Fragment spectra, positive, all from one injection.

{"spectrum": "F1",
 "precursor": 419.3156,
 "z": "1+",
 "ions": [[386.402,7],[149.024,96,"C8H5O3+"],[85.102,44,"C6H13+"],[71.086,100,"C5H11+"],[57.071,60,"C4H9+"]]}
Interpretation: C26H43O4+; most likely C26H42O4 as [M+H]+. No structure assigned. Class: Benzene and substituted derivatives. RT = 8.2 min.
Ranked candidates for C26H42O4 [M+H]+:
  Diisononyl phthalate, CC(C)CCCCCCOC(=O)c1ccccc1C(=O)OCCCCCCC(C)C: 30%
  Bis(3,5,5-trimethylhexyl) phthalate, CC(CCOC(=O)c1ccccc1C(=O)OCCC(C)CC(C)(C)C)CC(C)(C)C: 5%
  bis(2,4-dimethylheptyl) benzene-1,2-dicarboxylate, CCCC(C)CC(C)COC(=O)c1ccccc1C(=O)OCC(C)CC(C)CCC: 3%
  something else: 62%

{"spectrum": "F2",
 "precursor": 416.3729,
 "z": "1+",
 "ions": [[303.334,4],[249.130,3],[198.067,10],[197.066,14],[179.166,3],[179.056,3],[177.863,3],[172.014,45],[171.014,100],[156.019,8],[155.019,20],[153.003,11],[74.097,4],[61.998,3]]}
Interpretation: Best ion formula, uncertain: C24H50NO4+. Much of the strong signal is not assigned to this ion. RT = 6.3 min

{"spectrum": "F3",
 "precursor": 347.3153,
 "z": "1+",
 "ions": [[303.323,8],[273.767,2],[174.127,2],[151.097,9,"C6H15O4+"],[150.985,3],[133.086,12],[107.071,7,"C4H11O3+"],[104.116,2],[95.016,4],[89.060,100],[85.102,19,"C6H13+"],[83.086,4],[73.065,3],[71.086,35,"C5H11+"],[69.070,3],[57.071,38,"C4H9+"]]}
Interpretation: Likely 2-[2-(2-tetradecoxyethoxy)ethoxy]ethanol, CCCCCCCCCCCCCCOCCOCCOCCO or a close isomer (C20H42O4, [M+H]+). Class: Organooxygen compounds. RT = 6.0 min.
Ranked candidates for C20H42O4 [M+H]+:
  2-[2-(2-tetradecoxyethoxy)ethoxy]ethanol, CCCCCCCCCCCCCCOCCOCCOCCO: 71%
  something else: 29%

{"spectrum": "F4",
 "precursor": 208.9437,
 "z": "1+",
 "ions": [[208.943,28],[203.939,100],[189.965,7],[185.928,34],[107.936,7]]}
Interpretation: Likely inorganic or metal-containing ion. RT = 8.4 min

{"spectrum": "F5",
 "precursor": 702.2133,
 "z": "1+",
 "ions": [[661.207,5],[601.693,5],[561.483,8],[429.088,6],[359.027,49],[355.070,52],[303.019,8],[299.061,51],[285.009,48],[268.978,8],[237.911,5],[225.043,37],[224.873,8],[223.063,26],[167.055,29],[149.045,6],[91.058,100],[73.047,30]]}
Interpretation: Likely siloxane background ion. RT = 6.4 min

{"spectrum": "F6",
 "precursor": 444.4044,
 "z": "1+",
 "ions": [[224.862,6],[196.981,5],[185.030,12],[183.142,5],[171.013,5],[86.015,4],[74.097,100,"C4H12N+"],[57.071,8,"C4H9+"]]}
Interpretation: Best ion formula, uncertain: C26H54NO4+. This scan alone may not settle the call. RT = 6.4 min

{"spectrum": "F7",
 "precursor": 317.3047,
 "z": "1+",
 "ions": [[224.882,6],[85.102,28,"C6H13+"],[71.086,52,"C5H11+"],[59.050,100,"C3H7O+"],[57.071,60,"C4H9+"]]}
Interpretation: C19H41O3+; most likely C19H40O3 as [M+H]+. No structure assigned. RT = 6.1 min

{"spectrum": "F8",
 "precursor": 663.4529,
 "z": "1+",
 "ions": [[663.457,22,"precursor"],[607.393,53,"C38H56O4P+ loss of C4H8"],[584.538,5],[551.328,100],[495.266,55,"C30H40O4P+"],[458.869,4],[439.203,33,"C26H32O4P+"],[383.139,14],[345.161,21,"C20H26O3P+"],[327.387,4],[327.077,6],[289.098,13],[276.875,4],[264.300,5],[224.848,7],[104.962,4],[78.916,4],[57.071,20,"C4H9+ from *C(C)(C)C"]]}
Interpretation: Tris(2,4-di-tert-butylphenyl)phosphate, CC(C)(C)c1ccc(OP(=O)(Oc2ccc(C(C)(C)C)cc2C(C)(C)C)Oc2ccc(C(C)(C)C)cc2C(C)(C)C)c(C(C)(C)C)c1; C42H63O4P, [M+H]+. No standard was run. Class: Organic phosphoric acids and derivatives. RT = 6.7 min.
Ranked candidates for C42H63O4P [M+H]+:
  Tris(2,4-di-tert-butylphenyl)phosphate, CC(C)(C)c1ccc(OP(=O)(Oc2ccc(C(C)(C)C)cc2C(C)(C)C)Oc2ccc(C(C)(C)C)cc2C(C)(C)C)c(C(C)(C)C)c1: 90%
  something else: 10%

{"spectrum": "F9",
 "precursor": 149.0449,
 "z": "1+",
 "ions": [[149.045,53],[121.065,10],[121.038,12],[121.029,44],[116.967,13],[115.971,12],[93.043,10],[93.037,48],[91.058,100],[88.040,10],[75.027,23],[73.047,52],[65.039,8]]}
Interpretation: Fragments with one fitting formula: 88.040 C3H6NO2+. RT = 9.1 min

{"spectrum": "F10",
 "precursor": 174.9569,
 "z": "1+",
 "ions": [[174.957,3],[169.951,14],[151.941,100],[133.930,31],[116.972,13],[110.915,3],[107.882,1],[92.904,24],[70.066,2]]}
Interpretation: Likely inorganic or metal-containing ion. RT = 8.1 min

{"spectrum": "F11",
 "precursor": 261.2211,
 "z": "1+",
 "ions": [[261.221,100,"precursor"],[243.210,19],[205.158,12],[191.143,10,"C13H19O+ loss of C5H10"],[187.148,12,"C14H19+ loss of C4H10O"],[177.127,10,"C12H17O+ loss of C6H12"],[159.117,9,"C12H15+"],[149.096,11,"C10H13O+"],[145.101,9,"C11H13+"],[135.117,13,"C10H15+"],[133.101,12,"C10H13+"],[123.117,13,"C9H15+"],[121.101,19,"C9H13+"],[119.085,9,"C9H11+"],[109.102,15,"C8H13+"],[107.086,13,"C8H11+"],[95.086,13,"C7H11+"],[83.086,12,"C6H11+"]]}
Interpretation: Best ion formula, uncertain: C18H29O+. This ion alone may not settle the call. RT = 6.0 min

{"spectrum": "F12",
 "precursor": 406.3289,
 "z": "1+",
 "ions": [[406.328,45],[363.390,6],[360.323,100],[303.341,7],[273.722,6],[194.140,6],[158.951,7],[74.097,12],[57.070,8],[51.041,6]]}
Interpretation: C23H45NNaO3+; most likely C23H45NO3 as [M+Na]+. No structure assigned. RT = 6.1 min

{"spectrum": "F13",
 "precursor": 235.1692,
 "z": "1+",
 "ions": [[235.169,100,"precursor"],[225.599,10],[179.106,36,"C11H15O2+ loss of C4H8"],[128.536,5],[92.290,6],[89.588,5],[60.222,5],[57.546,5],[57.070,38,"C4H9+"],[56.209,6]]}
Interpretation: Tentatively 3,5-Ditert-butyl-4-hydroxybenzaldehyde, CC(C)(C)c1cc(C=O)cc(C(C)(C)C)c1O or a related isomer (C15H22O2, [M+H]+). RT = 9.9 min.
Ranked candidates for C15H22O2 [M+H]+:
  3,5-Ditert-butyl-4-hydroxybenzaldehyde, CC(C)(C)c1cc(C=O)cc(C(C)(C)C)c1O: 44%
  3,5-Di-tert-butylsalicylaldehyde, CC(C)(C)c1cc(C=O)c(O)c(C(C)(C)C)c1: 6%
  something else: 50%

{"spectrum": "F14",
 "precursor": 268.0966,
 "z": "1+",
 "ions": [[268.096,100,"precursor"],[219.136,8],[215.235,1],[212.107,19,"C14H14NO+ loss of C2O2"],[184.112,9,"C13H14N+ loss of C3O3"],[67.026,1],[67.022,2]]}
Interpretation: Composition C16H14NO3+; not identified further. Class: Coumarins and derivatives. RT = 6.0 min.
Ranked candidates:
  Coumarin 343, O=C(O)c1cc2cc3c4c(c2oc1=O)CCCN4CCC3 as [M+H-H2O]+: 30%
  Cc1cc(=O)oc2c1c(=O)n1c3c(cccc23)CCC1 as [M+H]+: 4%
  something else: 66%

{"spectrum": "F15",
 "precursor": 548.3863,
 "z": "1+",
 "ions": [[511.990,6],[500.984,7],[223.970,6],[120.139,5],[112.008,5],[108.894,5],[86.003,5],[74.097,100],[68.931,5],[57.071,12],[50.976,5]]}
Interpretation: Fragments with one fitting formula: 74.097 C4H12N+. Candidate ion formulas, none certain: C32H55NO4P+, score 0.17. RT = 6.6 min

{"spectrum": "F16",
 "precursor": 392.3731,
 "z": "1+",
 "ions": [[356.246,5],[303.328,10],[252.238,5],[218.795,17],[218.770,10],[195.122,7],[151.096,67,"C6H15O4+"],[133.086,18],[90.063,6],[89.060,100],[74.097,17],[65.961,4],[61.038,4],[57.070,7,"C4H9+"]]}
Interpretation: Best ion formula, uncertain: C22H50NO4+. The call may need more than this one scan. RT = 6.0 min.
Ranked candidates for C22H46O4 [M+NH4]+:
  2-[2-(2-hexadecoxyethoxy)ethoxy]ethanol, CCCCCCCCCCCCCCCCOCCOCCOCCO: 30%
  something else: 70%

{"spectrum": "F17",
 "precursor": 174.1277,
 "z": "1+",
 "ions": [[174.128,100,"precursor"],[159.105,10,"C11H13N+•"],[158.097,3,"C11H12N+ loss of CH4"],[151.938,4],[148.977,3],[145.089,5,"C10H11N+•"],[144.081,2,"C10H10N+ loss of C2H6"],[132.081,26,"C9H10N+ loss of C3H6"],[118.065,5,"C8H8N+ loss of C4H8"],[89.964,3],[73.055,2],[57.071,4,"C4H9+"],[57.034,3]]}
Interpretation: [M+H]+ of C12H15N, probably 2,2,4-Trimethyl-1,2-dihydroquinoline, CC1=CC(C)(C)Nc2ccccc21. RT = 8.5 min.
Ranked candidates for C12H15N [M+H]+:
  2,2,4-Trimethyl-1,2-dihydroquinoline, CC1=CC(C)(C)Nc2ccccc21: 74%
  something else: 26%

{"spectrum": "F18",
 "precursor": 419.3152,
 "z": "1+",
 "ions": [[292.760,6],[237.271,7],[224.283,12],[149.023,99,"C8H5O3+"],[85.102,45,"C6H13+"],[71.086,100,"C5H11+"],[68.932,6],[63.958,6],[57.071,48,"C4H9+"]]}
Interpretation: C26H43O4+; most likely C26H42O4 as [M+H]+. No structure assigned. Class: Benzene and substituted derivatives. RT = 8.8 min.
Ranked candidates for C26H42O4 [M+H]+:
  Diisononyl phthalate, CC(C)CCCCCCOC(=O)c1ccccc1C(=O)OCCCCCCC(C)C: 30%
  Bis(3,5,5-trimethylhexyl) phthalate, CC(CCOC(=O)c1ccccc1C(=O)OCCC(C)CC(C)(C)C)CC(C)(C)C: 5%
  bis(2,4-dimethylheptyl) benzene-1,2-dicarboxylate, CCCC(C)CC(C)COC(=O)c1ccccc1C(=O)OCC(C)CC(C)CCC: 3%
  something else: 62%

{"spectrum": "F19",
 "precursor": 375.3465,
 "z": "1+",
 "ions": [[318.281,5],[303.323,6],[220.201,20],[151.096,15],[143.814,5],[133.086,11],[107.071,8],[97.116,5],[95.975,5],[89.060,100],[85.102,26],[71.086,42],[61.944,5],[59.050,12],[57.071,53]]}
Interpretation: Fragments with one fitting formula: 107.071 C4H11O3+, 89.060 C4H9O2+, 85.102 C6H13+, 59.050 C3H7O+. Commonly read as 89.060 (polyethylene glycol unit), though other structures fit. RT = 6.2 min

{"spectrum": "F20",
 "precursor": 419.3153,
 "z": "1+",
 "ions": [[392.816,5],[184.002,5],[161.031,5],[149.023,78,"C8H5O3+"],[89.894,5],[85.102,45,"C6H13+"],[71.086,100,"C5H11+"],[57.071,39,"C4H9+"]]}
Interpretation: C26H43O4+; most likely C26H42O4 as [M+H]+. No structure assigned. Class: Benzene and substituted derivatives. RT = 9.5 min.
Ranked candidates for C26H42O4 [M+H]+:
  Diisononyl phthalate, CC(C)CCCCCCOC(=O)c1ccccc1C(=O)OCCCCCCC(C)C: 30%
  Bis(3,5,5-trimethylhexyl) phthalate, CC(CCOC(=O)c1ccccc1C(=O)OCCC(C)CC(C)(C)C)CC(C)(C)C: 5%
  bis(2,4-dimethylheptyl) benzene-1,2-dicarboxylate, CCCC(C)CC(C)COC(=O)c1ccccc1C(=O)OCC(C)CC(C)CCC: 3%
  something else: 62%

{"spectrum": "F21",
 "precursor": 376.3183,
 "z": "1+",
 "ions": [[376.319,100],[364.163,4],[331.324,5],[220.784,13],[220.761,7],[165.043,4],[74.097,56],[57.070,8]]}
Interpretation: Fragments with one fitting formula: 74.097 C4H12N+, 57.070 C4H9+. RT = 6.0 min

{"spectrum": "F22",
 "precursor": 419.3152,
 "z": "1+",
 "ions": [[303.314,7],[226.029,8],[149.023,91,"C8H5O3+"],[85.102,47,"C6H13+"],[71.086,100,"C5H11+"],[57.071,54,"C4H9+"]]}
Interpretation: C26H43O4+; most likely C26H42O4 as [M+H]+. No structure assigned. Class: Benzene and substituted derivatives. RT = 9.9 min.
Ranked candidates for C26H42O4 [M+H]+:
  Diisononyl phthalate, CC(C)CCCCCCOC(=O)c1ccccc1C(=O)OCCCCCCC(C)C: 30%
  Bis(3,5,5-trimethylhexyl) phthalate, CC(CCOC(=O)c1ccccc1C(=O)OCCC(C)CC(C)(C)C)CC(C)(C)C: 5%
  bis(2,4-dimethylheptyl) benzene-1,2-dicarboxylate, CCCC(C)CC(C)COC(=O)c1ccccc1C(=O)OCC(C)CC(C)CCC: 3%
  something else: 62%

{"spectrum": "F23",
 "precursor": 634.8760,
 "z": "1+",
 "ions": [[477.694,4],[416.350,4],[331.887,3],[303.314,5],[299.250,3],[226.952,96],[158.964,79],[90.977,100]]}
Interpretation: Likely inorganic or metal-containing ion. RT = 8.0 min

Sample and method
MS platform: Q Exactive HF
Preparation in this study: Cell extract incubated 2 h with E. coli CutA, precipitated/extracted with ethyl acetate, dried, resuspended in 50% MeOH; LC-MS on Q Exactive HF.
Run type: pooled QC
Dataset: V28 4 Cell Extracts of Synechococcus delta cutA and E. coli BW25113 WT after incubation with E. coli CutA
